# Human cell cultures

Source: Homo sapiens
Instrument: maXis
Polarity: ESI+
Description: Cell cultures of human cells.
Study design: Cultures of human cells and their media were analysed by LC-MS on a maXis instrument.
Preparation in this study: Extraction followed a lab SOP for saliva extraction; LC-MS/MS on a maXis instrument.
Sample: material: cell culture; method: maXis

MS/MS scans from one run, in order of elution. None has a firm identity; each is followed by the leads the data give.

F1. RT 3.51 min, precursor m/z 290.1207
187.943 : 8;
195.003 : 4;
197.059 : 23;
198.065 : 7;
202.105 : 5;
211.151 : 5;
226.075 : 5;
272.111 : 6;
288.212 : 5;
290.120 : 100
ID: Losses from the precursor: H2O to 272.111.

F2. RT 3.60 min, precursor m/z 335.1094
191.062 : 24 <C13H7N2+>;
200.964 : 22;
202.030 : 31;
217.062 : 75 <C11H9N2O3+>;
218.061 : 28 <C15H8NO+>;
220.043 : 34;
275.126 : 20 <C16H19O4+ loss of N2S>;
290.110 : 21;
301.110 : 26;
335.109 : 100 <C16H19N2O4S+ (precursor)>
ID: [M+H]+ of C16H18N2O4S; a weak lead is Penicillin G, CC1(C)SC2C(NC(=O)Cc3ccccc3)C(=O)N2C1C(=O)O or something close to it. This scan alone may not settle the call.
Structure candidates for C16H18N2O4S [M+H]+, most likely first: Penicillin G, CC1(C)SC2C(NC(=O)Cc3ccccc3)C(=O)N2C1C(=O)O, p=54% | other, p=46%

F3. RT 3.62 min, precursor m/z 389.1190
121.003 : 34;
139.092 : 38;
165.104 : 33 <C9H13N2O+>;
168.869 : 43;
198.047 : 35;
239.110 : 33;
276.980 : 29;
287.057 : 32;
311.136 : 100 <C16H20N2NaO3+ loss of CH2O2S>;
372.932 : 35
ID: [M+Na]+ of C17H22N2O5S; best candidate, uncertain: COC(=O)C(NC(=O)Cc1ccccc1)C1NC(C(=O)O)C(C)(C)S1. Class: Carboxylic acids and derivatives. This scan alone may not settle the call.
Structure candidates for C17H22N2O5S [M+Na]+, most likely first: COC(=O)C(NC(=O)Cc1ccccc1)C1NC(C(=O)O)C(C)(C)S1, p=61% | other, p=39%

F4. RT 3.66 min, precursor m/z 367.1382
90.057 : 21;
160.045 : 100 <C6H10NO2S+>;
175.094 : 12;
200.036 : 20 <C11H6NO3+>;
208.094 : 13;
217.060 : 47 <C11H9N2O3+>;
218.069 : 13;
234.042 : 19;
335.111 : 45 <C16H19N2O4S+ loss of CH4O>;
367.134 : 88 <C17H23N2O5S+ (precursor)>
ID: [M+H]+ of C17H22N2O5S; best candidate, uncertain: COC(=O)C(NC(=O)Cc1ccccc1)C1NC(C(=O)O)C(C)(C)S1. This scan alone may not settle the call.
Structure candidates for C17H22N2O5S [M+H]+, most likely first: COC(=O)C(NC(=O)Cc1ccccc1)C1NC(C(=O)O)C(C)(C)S1, p=58% | other, p=42%

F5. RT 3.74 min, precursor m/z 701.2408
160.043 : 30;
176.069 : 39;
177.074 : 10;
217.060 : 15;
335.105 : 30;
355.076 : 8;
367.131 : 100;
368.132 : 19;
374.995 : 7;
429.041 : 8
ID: Ranked ion formulas (unconfirmed): C41H32F3N4O4+ 0.45.

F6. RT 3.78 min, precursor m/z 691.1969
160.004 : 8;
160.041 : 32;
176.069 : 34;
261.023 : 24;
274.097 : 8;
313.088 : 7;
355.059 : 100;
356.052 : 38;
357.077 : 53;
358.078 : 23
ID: Ion formula probably C32H36N4NaO8S2+. This scan alone may not settle the call.
Structure candidates for C16H18N2O4S [2M+Na]+, most likely first: Penicillin G, CC1(C)SC2C(NC(=O)Cc3ccccc3)C(=O)N2C1C(=O)O, p=30% | other, p=70%

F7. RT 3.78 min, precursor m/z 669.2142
143.036 : 12;
160.041 : 100 <C9H6NO2+>;
176.073 : 61;
335.110 : 17;
352.022 : 15;
356.060 : 19;
589.057 : 13;
621.980 : 12;
622.032 : 38;
624.028 : 12
ID: Ion formula probably C32H37N4O8S2+. This ion alone may not settle the call.

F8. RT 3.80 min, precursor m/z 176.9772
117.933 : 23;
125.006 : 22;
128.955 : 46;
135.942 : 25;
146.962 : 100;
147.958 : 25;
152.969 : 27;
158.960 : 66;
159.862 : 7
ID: Reads as inorganic or metal-containing ion. This scan alone may not settle the call.
